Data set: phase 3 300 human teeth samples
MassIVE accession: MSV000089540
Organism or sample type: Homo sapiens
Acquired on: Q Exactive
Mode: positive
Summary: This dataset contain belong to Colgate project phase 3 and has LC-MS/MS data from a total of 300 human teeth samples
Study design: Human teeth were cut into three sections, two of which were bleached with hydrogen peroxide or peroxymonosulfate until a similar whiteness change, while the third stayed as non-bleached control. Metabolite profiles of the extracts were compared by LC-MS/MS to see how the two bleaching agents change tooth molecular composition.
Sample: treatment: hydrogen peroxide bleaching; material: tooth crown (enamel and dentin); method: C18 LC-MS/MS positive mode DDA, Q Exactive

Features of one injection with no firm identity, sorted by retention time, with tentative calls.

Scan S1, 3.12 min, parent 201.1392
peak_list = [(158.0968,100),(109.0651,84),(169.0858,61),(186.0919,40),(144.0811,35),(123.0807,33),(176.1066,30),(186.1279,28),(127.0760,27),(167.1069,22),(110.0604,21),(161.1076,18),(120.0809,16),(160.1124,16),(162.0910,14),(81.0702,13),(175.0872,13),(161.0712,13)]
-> Best ion formula, uncertain: C13H17N2+. This scan alone may not settle the call. Much of the strong signal is not assigned to this ion.

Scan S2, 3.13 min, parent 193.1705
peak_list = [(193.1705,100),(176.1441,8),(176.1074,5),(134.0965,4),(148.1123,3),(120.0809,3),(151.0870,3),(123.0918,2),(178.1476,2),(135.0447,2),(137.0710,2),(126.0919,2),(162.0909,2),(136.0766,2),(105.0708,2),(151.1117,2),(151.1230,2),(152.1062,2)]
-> Best ion formula, uncertain: C12H21N2+.
Peak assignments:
  193.1705: precursor
  176.1441: C12H18N+ (NH3 lost)
  151.1230: C9H15N2+ (C3H6 lost)
  148.1123: C10H14N+ (C2H7N lost)
  134.0965: C9H12N+ (C3H9N lost)
  123.0918: C7H11N2+ (C5H10 lost)
  120.0809: C8H10N+ (C4H11N lost)
  105.0708: C8H9+ (C4H12N2 lost)

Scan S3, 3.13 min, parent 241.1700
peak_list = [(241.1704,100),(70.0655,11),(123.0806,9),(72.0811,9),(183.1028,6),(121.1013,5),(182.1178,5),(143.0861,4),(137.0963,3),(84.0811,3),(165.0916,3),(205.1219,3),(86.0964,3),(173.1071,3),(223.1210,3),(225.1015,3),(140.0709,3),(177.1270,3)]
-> The ion is C16H21N2+. This scan alone may not settle the call.

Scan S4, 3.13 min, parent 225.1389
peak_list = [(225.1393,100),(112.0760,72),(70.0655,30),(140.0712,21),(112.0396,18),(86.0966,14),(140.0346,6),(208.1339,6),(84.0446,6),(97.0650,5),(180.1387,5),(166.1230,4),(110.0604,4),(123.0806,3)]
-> Fragments with one fitting formula: 86.0966 C5H12N+. Possible markers: 86.0966 (leucine or isoleucine immonium).

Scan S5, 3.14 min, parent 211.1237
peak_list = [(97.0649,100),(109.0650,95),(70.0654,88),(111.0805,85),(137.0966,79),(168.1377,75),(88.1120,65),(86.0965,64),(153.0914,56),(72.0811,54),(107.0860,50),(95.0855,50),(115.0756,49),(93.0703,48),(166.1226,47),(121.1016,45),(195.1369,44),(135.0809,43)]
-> Best ion formula, uncertain: C14H15N2+. This scan alone may not settle the call. Much of the strong signal is not assigned to this ion.

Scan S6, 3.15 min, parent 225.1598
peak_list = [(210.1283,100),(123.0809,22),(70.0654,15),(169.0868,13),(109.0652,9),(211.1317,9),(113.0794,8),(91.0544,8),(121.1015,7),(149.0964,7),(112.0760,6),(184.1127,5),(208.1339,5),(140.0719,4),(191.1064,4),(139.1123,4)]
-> The ion is C12H21N2O2+. This scan alone may not settle the call. Much of the strong signal is not assigned to this ion.

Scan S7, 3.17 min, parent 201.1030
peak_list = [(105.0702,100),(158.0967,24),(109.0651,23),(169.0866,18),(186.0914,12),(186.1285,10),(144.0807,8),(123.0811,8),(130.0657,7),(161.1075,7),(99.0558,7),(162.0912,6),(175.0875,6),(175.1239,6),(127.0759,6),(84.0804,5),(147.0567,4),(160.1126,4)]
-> Best ion formula, uncertain: C12H13N2O+. This scan alone may not settle the call.
Peak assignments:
  175.0875: C10H11N2O+ (C2H2 lost)
  162.0912: C10H12NO+ (C2HN lost)
  158.0967: C11H12N+ (HNCO lost)
  144.0807: C10H10N+ (C2H3NO lost)
  130.0657: C9H8N+ (C3H5NO lost)
  123.0811: C8H11O+ (C4H2N2 lost)
  109.0651: C7H9O+ (C5H4N2 lost)
  105.0702: C8H9+ (C4H4N2O lost)
  99.0558: C4H7N2O+

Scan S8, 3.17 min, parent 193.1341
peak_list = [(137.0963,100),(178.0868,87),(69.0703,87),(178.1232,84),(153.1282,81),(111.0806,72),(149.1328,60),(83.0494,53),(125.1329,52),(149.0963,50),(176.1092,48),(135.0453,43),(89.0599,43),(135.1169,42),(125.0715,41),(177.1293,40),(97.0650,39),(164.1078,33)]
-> C11H17N2O+; most likely C11H16N2O as [M+H]+. No structure assigned.
Ranked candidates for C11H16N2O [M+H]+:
  Ortho-Methoxyphenylpiperazine, COc1ccccc1N1CCNCC1, p=0.09
  Para-Methoxyphenylpiperazine, COc1ccc(N2CCNCC2)cc1, p=0.07
  other, p=0.84
Peak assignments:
  164.1078: C10H14NO+ (CH3N lost)
  153.1282: C10H17O+ (CN2 lost)
  149.0963: C10H13O+ (CH4N2 lost)
  137.0963: C9H13O+ (C2H4N2 lost)
  135.1169: C10H15+ (CH2N2O lost)
  125.1329: C9H17+ (C2N2O lost)
  125.0715: C6H9N2O+ (C5H8 lost)
  111.0806: C7H11O+ (C4H6N2 lost)
  97.0650: C6H9O+ (C5H8N2 lost)
  83.0494: C5H7O+
  69.0703: C5H9+
